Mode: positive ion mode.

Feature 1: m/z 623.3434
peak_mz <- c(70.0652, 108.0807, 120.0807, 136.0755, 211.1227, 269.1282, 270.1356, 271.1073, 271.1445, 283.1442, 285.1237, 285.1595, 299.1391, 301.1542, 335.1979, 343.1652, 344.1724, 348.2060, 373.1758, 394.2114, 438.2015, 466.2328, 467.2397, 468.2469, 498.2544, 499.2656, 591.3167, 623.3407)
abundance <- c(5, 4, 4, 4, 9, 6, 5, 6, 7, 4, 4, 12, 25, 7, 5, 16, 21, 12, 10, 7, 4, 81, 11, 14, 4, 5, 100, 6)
ann <- c("C4H8N+", "C7H10N+", "C8H10N+", "C8H10NO+", "C14H15N2+", "C16H17N2O2+", NA, "C15H15N2O3+", "C16H19N2O2+", "C17H19N2O2+", "C16H17N2O3+", "C17H21N2O2+", "C17H19N2O3+", "C17H21N2O3+", "C18H27N2O4+", "C19H23N2O4+", "C19H24N2O4+•", "C22H26N3O+", "C20H25N2O5+", "C23H28N3O3+", "C24H28N3O5+", "C26H32N3O5+", "C26H33N3O5+•", NA, NA, NA, "C33H43N4O6+", "C34H47N4O7+ (precursor)")
Annotation: Tentative composition C34H47N4O7+. Confidence 0.72. RT 4.7 min.

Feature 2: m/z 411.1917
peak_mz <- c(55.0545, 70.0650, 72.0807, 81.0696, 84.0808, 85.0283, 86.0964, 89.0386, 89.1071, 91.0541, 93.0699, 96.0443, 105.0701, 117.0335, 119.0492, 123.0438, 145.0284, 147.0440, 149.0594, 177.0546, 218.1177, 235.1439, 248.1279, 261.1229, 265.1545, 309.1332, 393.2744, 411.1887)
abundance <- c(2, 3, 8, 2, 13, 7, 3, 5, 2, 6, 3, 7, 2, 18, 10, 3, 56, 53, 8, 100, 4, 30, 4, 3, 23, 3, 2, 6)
ann <- c(NA, NA, "C4H10N+", NA, "C5H10N+", "C4H5O2+", NA, "C7H5+", NA, "C7H7+ benzyl/tropylium", NA, "C5H6NO+", NA, "C8H5O+", "C8H7O+", NA, "C9H5O2+", "C9H7O2+ coumaroyl acylium", "C9H9O2+", "C10H9O3+ feruloyl acylium", "C13H16NO2+", "C13H19N2O2+", NA, NA, "C14H21N2O3+", NA, NA, "C23H27N2O5+ (precursor)")
Annotation: Likely COc1cc(C=CC(=O)NCCCCNC(=O)C=Cc2ccc(O)cc2)ccc1O (C23H26N2O5, [M+H]+). Likely class: Cinnamic acids and derivatives. Confidence 0.72. RT 4.7 min.
Chance of each structure for C23H26N2O5 [M+H]+: 0.72 COc1cc(C=CC(=O)NCCCCNC(=O)C=Cc2ccc(O)cc2)ccc1O; 0.04 Coumaroyl feruloylputrescine, COc1cc(C=CC(=O)N(CCCCN)C(=O)C=Cc2ccc(O)cc2)ccc1O; 0.24 not listed

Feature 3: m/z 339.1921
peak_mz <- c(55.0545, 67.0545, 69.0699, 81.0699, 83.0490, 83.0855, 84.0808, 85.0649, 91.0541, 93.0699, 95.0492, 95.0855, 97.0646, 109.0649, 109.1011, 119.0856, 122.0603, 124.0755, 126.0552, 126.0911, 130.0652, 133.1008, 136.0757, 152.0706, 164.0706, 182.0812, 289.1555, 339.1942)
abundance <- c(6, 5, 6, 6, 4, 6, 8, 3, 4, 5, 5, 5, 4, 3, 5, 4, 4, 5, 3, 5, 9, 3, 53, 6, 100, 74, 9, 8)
ann <- c("C4H7+", "C5H7+", "C5H9+", "C6H9+", "C5H7O+", "C6H11+", "C5H10N+", NA, "C7H7+", "C7H9+", "C6H7O+", "C7H11+", NA, NA, "C8H13+", NA, NA, "C7H10NO+", NA, "C7H12NO+", "C9H8N+", NA, "C8H10NO+", "C8H10NO2+", "C9H10NO2+", "C9H12NO3+", "C16H21N2O3+", "C17H27N2O5+ (precursor)")
Annotation: Tentative composition C17H27N2O5+. Another ion of the same compound would help confirm this. Confidence 0.69. RT 4.6 min.

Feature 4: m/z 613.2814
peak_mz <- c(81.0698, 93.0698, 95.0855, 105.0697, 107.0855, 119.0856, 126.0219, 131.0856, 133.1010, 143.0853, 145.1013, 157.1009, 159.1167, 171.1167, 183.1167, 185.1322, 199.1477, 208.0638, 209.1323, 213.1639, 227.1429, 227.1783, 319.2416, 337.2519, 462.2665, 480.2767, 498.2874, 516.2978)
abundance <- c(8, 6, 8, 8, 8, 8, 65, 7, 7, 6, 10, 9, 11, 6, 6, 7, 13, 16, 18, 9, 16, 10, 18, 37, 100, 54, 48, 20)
ann <- c("C6H9+", "C7H9+", "C7H11+", "C8H9+", "C8H11+", "C9H11+", "C2H8NO3S+", "C10H11+", "C10H13+", "C11H11+", "C11H13+", "C12H13+", "C12H15+", "C13H15+", "C14H15+", "C14H17+", "C15H19+", "C7H14NO4S+", NA, "C16H21+", "C16H19O+", NA, NA, NA, NA, NA, NA, "C26H46NO7S+")
Annotation: Ion formula C26H49N2O10S2+; adduct and structure open. Likely class: Steroids and steroid derivatives. Confidence 0.97. RT 4.8 min.

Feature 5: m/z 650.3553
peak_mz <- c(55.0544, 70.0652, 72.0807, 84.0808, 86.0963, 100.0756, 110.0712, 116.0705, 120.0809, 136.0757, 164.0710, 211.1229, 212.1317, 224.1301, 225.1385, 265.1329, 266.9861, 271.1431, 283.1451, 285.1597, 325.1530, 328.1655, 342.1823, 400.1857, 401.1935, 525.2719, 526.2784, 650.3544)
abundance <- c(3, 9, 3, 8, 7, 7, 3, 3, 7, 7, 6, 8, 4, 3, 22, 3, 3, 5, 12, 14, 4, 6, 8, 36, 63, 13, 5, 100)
ann <- c("C4H7+", "C4H8N+", "C4H10N+", "C5H10N+", "C5H12N+", "C5H10NO+", "C5H8N3+", "C5H10NO2+", "C8H10N+", "C8H10NO+", "C9H10NO2+", "C14H15N2+", NA, NA, "C15H17N2+", "C17H17N2O+", NA, "C16H19N2O2+", "C17H19N2O2+", "C17H21N2O2+", NA, "C18H22N3O3+", NA, "C21H26N3O5+", "C21H27N3O5+•", NA, NA, "C35H48N5O7+ (precursor)")
Annotation: Tentative composition C35H48N5O7+. Confidence 0.56. RT 4.7 min.

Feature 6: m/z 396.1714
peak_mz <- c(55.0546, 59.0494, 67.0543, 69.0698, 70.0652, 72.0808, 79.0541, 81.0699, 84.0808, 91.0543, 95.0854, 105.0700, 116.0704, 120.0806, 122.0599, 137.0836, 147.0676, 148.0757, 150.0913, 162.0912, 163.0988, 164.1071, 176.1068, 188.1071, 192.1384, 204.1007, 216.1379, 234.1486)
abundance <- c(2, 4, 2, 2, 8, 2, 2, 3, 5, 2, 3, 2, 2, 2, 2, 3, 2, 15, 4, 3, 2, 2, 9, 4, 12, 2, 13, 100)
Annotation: By mass alone: 70.0652 C4H8N+. Tentative formulas, best first: C25H22N3O2+ 0.17; C24H27ClNO2+ 0.10. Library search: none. RT 4.7 min.

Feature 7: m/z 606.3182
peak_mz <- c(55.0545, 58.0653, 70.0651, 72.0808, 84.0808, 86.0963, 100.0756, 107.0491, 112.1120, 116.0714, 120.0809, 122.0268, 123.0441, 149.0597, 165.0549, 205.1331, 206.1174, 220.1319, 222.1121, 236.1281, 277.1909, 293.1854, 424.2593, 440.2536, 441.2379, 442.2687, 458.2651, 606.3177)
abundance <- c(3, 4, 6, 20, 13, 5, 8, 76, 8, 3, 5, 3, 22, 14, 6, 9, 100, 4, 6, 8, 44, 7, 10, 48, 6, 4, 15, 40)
ann <- c(NA, "C3H8N+", "C4H8N+", "C4H10N+", "C5H10N+", "C5H12N+", "C5H10NO+", "C7H7O+", "C7H14N+", NA, "C8H10N+", NA, "C7H7O2+", "C9H9O2+", "C9H9O3+", "C12H17N2O+", "C12H16NO2+", NA, "C12H16NO3+", "C13H18NO3+", "C16H25N2O2+", "C16H25N2O3+", "C25H34N3O3+", "C25H34N3O4+", "C25H33N2O5+", "C25H36N3O4+", "C25H36N3O5+", "C34H44N3O7+ (precursor)")
Annotation: Tentative composition C34H44N3O7+. Confidence 0.62. RT 4.6 min.
Chance of each structure for C34H43N3O7 [M+H]+: 0.06 O=C(CCc1ccc(O)cc1)NCCCCN(CCCNC(=O)CCc1ccc(O)cc1)C(=O)CCc1ccc(O)c(O)c1 (in silico); 0.04 O=C(CCc1ccc(O)c(O)c1)NCCCCN(CCCNC(=O)CCc1ccc(O)cc1)C(=O)CCc1ccc(O)cc1 (in silico); 0.90 not listed

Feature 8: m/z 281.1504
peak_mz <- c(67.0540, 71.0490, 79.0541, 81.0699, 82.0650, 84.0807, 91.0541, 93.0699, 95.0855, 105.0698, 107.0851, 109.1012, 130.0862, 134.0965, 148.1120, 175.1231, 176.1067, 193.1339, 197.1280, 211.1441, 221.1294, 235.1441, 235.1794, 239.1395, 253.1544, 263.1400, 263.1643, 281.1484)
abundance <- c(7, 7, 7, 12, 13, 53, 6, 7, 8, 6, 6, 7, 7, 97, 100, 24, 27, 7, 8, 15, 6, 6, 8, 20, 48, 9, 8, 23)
ann <- c("C5H7+", "C4H7O+", "C6H7+", "C6H9+", "C5H8N+", "C5H10N+", "C7H7+", "C7H9+", "C7H11+", "C8H9+", "C8H11+", "C8H13+", "C6H12NO2+", "C9H12N+", "C10H14N+", "C11H15N2+", "C11H14NO+", "C11H17N2O+", "C10H17N2O2+", "C11H19N2O2+", NA, "C13H19N2O2+", NA, "C12H19N2O3+", "C13H21N2O3+", "C14H19N2O3+", NA, "C14H21N2O4+ (precursor)")
Annotation: Likely formula C14H20N2O4 ([M+H]+, ion C14H21N2O4+). Confidence 0.78. RT 4.6 min.
Chance of each structure for C14H20N2O4 [M+H]+: 0.17 CC(=O)NC(CCCCn1c(C)ccc1C=O)C(=O)O (in silico); 0.83 not listed

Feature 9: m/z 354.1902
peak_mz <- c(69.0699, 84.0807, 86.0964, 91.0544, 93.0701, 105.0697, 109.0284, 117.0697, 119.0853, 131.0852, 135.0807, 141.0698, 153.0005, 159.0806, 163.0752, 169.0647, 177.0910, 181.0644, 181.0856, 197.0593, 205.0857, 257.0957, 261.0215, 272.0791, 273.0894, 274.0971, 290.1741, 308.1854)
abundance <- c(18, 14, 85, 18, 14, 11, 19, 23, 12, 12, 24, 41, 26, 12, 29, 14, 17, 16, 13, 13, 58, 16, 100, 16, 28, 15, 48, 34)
ann <- c("C5H9+", "C5H10N+", "C5H12N+", "C7H7+", "C7H9+", "C8H9+", "C6H5O2+", "C9H9+", "C9H11+", "C10H11+", "C9H11O+", "C11H9+", NA, "C11H11O+", "C10H11O2+", "C12H9O+", "C11H13O2+", "C13H9O+", "C10H13O3+", NA, "C12H13O3+", NA, NA, NA, NA, NA, "C17H24NO3+", "C17H26NO4+")
Annotation: Likely formula C18H27NO6 ([M+H]+, ion C18H28NO6+). Likely class: Carboxylic acids and derivatives. This scan alone may not settle the call. Confidence 0.77. RT 4.7 min.
Chance of each structure for C18H27NO6 [M+H]+: 0.31 CCC(C)C(NC(=O)CC1CCC(=O)C1CC=CCC(=O)O)C(=O)O; 0.69 not listed

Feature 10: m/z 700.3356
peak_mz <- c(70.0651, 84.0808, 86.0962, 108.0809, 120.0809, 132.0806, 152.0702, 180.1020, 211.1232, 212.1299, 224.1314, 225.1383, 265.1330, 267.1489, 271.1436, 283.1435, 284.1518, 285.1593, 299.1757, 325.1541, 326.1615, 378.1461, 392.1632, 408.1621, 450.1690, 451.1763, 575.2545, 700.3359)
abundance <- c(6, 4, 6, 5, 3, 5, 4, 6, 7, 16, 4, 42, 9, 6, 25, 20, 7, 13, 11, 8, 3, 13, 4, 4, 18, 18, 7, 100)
ann <- c("C4H8N+", "C5H10N+", "C5H12N+", "C7H10N+", "C8H10N+", "C9H10N+", "C8H10NO2+", "C10H14NO2+", NA, NA, "C9H22NO3S+", NA, NA, NA, NA, NA, "C11H26NO5S+", NA, NA, NA, NA, NA, NA, "C18H27NNaO8+", NA, "C21H32NaO7S+", NA, "C32H55NNaO12S+ (precursor)")
Annotation: Tentative composition C32H55NNaO12S+. Another ion of the same compound would help confirm this. Confidence 0.53. RT 4.8 min.

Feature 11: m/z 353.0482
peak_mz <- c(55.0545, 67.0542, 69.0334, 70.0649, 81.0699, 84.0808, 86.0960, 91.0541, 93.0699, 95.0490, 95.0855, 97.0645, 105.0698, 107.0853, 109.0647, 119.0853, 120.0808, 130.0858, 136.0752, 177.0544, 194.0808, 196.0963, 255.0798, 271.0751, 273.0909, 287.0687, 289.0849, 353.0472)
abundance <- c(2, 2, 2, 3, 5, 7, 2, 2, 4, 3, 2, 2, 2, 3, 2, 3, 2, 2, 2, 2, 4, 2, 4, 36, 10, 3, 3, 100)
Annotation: Mass differences fit SO3 to 273.0909. By mass alone: 120.0808 C8H10N+, 119.0853 C9H11+, 109.0647 C7H9O+, 107.0853 C8H11+, 97.0645 C6H9O+, 95.0855 C7H11+, 95.0490 C6H7O+, 93.0699 C7H9+, 86.0960 C5H12N+, 84.0808 C5H10N+, 81.0699 C6H9+, 70.0649 C4H8N+, 67.0542 C5H7+, 55.0545 C4H7+. Tentative formulas, best first: C11H17N2O7S2+ 0.18. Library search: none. RT 4.6 min.

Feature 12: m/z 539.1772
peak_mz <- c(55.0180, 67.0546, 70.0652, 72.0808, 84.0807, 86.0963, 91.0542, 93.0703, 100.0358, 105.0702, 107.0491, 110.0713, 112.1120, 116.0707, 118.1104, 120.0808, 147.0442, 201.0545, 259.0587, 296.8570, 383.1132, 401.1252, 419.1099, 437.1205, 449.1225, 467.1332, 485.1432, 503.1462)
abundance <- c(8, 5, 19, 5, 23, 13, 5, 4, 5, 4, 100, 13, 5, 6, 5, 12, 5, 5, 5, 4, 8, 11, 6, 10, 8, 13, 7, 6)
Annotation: By mass alone: 120.0808 C8H10N+, 116.0707 C5H10NO2+, 110.0713 C5H8N3+, 107.0491 C7H7O+, 91.0542 C7H7+, 86.0963 C5H12N+, 84.0807 C5H10N+, 72.0808 C4H10N+, 70.0652 C4H8N+, 55.0180 C3H3O+. No formula scored well. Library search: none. RT 4.6 min.

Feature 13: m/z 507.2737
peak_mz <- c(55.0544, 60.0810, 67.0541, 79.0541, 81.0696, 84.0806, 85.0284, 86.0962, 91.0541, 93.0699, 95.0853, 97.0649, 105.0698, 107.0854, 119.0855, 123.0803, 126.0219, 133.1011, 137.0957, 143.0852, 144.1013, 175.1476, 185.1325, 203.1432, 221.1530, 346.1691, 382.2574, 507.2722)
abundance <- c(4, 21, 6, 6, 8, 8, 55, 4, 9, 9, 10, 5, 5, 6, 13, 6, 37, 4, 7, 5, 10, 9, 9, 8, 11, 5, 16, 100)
ann <- c("C4H7+", "C3H10N+", "C5H7+", "C6H7+", "C6H9+", "C5H10N+", "C4H5O2+", "C5H12N+", "C7H7+", "C7H9+", "C7H11+", "C6H9O+", "C8H9+", "C8H11+", "C9H11+", "C8H11O+", "C2H8NO3S+", "C10H13+", "C9H13O+", "C11H11+", "C7H14NO2+", "C13H19+", "C14H17+", "C14H19O+", "C14H21O2+", "C16H28NO5S+", "C21H36NO5+", "C23H43N2O8S+ (precursor)")
Annotation: Likely formula C23H42N2O8S ([M+H]+, ion C23H43N2O8S+). Confidence 0.76. RT 4.7 min.
Chance of each structure for C23H42N2O8S [M+H]+: 0.11 C[N+](C)(C)CC(CC(=O)[O-])OC(=O)CCCCCCCC=CCCCC(=O)NCCS(=O)(=O)O (in silico); 0.89 not listed

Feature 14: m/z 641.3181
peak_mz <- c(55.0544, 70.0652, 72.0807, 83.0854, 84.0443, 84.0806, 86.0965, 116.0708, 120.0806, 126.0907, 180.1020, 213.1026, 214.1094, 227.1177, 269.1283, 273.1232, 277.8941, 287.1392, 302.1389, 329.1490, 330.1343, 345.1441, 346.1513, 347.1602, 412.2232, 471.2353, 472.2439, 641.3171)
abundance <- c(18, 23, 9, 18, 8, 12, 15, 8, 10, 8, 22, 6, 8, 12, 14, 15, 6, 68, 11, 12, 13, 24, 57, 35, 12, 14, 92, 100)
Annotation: By mass alone: 120.0806 C8H10N+, 116.0708 C5H10NO2+, 86.0965 C5H12N+, 84.0806 C5H10N+, 84.0443 C4H6NO+, 83.0854 C6H11+, 72.0807 C4H10N+, 70.0652 C4H8N+, 55.0544 C4H7+. No formula scored well. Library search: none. RT 4.7 min.

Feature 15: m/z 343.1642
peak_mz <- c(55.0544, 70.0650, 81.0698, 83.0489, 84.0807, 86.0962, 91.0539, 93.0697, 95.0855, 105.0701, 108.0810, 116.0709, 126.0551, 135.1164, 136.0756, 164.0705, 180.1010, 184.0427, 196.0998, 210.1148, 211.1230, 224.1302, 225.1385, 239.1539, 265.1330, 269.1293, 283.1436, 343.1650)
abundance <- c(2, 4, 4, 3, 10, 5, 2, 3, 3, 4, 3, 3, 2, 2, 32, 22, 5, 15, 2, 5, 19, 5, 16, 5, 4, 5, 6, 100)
ann <- c("C4H7+", "C4H8N+", "C6H9+", "C5H7O+", "C5H10N+", "C5H12N+", "C7H7+", "C7H9+", "C7H11+", "C8H9+", "C7H10N+", "C5H10NO2+", "C6H8NO2+", "C10H15+", "C8H10NO+", "C9H10NO2+", "C10H14NO2+", NA, NA, "C14H14N2+•", "C14H15N2+", "C15H16N2+•", "C15H17N2+", "C16H19N2+", "C17H17N2O+", "C16H17N2O2+", "C17H19N2O2+", "C19H23N2O4+ (precursor)")
Annotation: Tentative composition C19H23N2O4+. Possibly formed in the source. Confidence 0.90. RT 4.7 min.

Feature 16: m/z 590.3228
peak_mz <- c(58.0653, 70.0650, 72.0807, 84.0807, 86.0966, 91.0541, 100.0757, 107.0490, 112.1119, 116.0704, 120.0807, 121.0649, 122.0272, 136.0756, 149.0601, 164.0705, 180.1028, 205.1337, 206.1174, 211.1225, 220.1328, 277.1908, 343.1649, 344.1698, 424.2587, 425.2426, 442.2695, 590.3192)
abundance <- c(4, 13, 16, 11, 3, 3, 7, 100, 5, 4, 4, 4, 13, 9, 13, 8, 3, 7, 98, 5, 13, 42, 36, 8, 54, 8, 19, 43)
ann <- c(NA, "C4H8N+", "C4H10N+", "C5H10N+", NA, NA, "C5H10NO+", "C7H7O+", "C7H14N+", "C5H10NO2+", "C8H10N+", "C8H9O+", NA, "C8H10NO+", "C9H9O2+", "C9H10NO2+", NA, NA, "C12H16NO2+", NA, "C13H18NO2+", NA, "C15H29NaO5P+", NA, "C21H40NNaO4P+", "C21H39NaO5P+", NA, "C30H50NNaO7P+ (precursor)")
Annotation: Tentative composition C30H50NNaO7P+. This spectrum alone may not be enough to confirm it. Confidence 0.59. RT 4.8 min.

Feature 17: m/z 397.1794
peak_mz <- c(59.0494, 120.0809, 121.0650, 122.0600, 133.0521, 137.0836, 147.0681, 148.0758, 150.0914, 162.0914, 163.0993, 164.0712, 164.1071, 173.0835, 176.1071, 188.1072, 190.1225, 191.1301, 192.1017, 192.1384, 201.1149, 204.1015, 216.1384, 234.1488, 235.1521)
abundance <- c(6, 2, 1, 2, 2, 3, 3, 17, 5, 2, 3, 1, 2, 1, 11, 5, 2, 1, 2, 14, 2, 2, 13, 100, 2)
ann <- c("C3H7O+", NA, NA, NA, NA, NA, NA, "C9H10NO+", "C9H12NO+", NA, NA, NA, NA, NA, "C11H14NO+", "C12H14NO+", NA, NA, NA, "C12H18NO+", NA, NA, "C14H18NO+", "C14H20NO2+", NA)
Annotation: Tentative composition C19H29N2O5S+. Confidence 0.56. RT 4.7 min.

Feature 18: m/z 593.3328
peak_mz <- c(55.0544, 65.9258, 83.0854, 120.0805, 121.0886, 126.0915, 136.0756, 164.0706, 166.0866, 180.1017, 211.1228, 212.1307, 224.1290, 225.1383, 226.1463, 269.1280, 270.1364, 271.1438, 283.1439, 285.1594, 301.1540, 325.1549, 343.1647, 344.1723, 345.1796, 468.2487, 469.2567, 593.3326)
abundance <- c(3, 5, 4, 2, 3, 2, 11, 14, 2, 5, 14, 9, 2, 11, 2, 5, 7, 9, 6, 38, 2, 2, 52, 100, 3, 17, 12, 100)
ann <- c(NA, NA, NA, NA, NA, NA, "C8H10NO+", "C9H10NO2+", NA, "C10H14NO2+", "C14H15N2+", NA, NA, "C15H17N2+", NA, "C16H17N2O2+", NA, "C16H19N2O2+", "C17H19N2O2+", "C17H21N2O2+", NA, NA, "C19H23N2O4+", "C19H24N2O4+•", NA, "C26H34N3O5+", NA, "C33H45N4O6+ (precursor)")
Annotation: Likely formula C33H44N4O6 ([M+H]+, ion C33H45N4O6+). Likely class: Tetrapyrroles and derivatives. Confidence 0.74. RT 4.7 min.
Chance of each structure for C33H44N4O6 [M+H]+: 0.17 CCC1=C(C)C(CC2=NC(=Cc3[nH]c(CC4NC(=O)C(C)C4CC)c(C)c3CCC(=O)O)C(CCC(=O)O)=C2C)NC1=O (in silico); 0.83 not listed

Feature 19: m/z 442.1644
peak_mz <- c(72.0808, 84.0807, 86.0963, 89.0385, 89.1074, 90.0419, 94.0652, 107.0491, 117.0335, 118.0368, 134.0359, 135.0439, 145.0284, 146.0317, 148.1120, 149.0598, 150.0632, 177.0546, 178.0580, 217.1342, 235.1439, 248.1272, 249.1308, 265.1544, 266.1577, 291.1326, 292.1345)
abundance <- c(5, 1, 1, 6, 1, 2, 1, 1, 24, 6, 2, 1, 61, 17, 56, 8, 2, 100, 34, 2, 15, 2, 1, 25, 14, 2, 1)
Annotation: By mass alone: 148.1120 C10H14N+, 89.0385 C7H5+. Tentative formulas, best first: C19H28N3O7S+ 0.40. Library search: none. RT 4.7 min.

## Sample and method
Source: Mus musculus
Acquired on: Q Exactive
Material: feces
Strain: C57BL/6J
Method: Q Exactive
Project: Hyperglycemic Gut Antibiotic Resilience
Tags: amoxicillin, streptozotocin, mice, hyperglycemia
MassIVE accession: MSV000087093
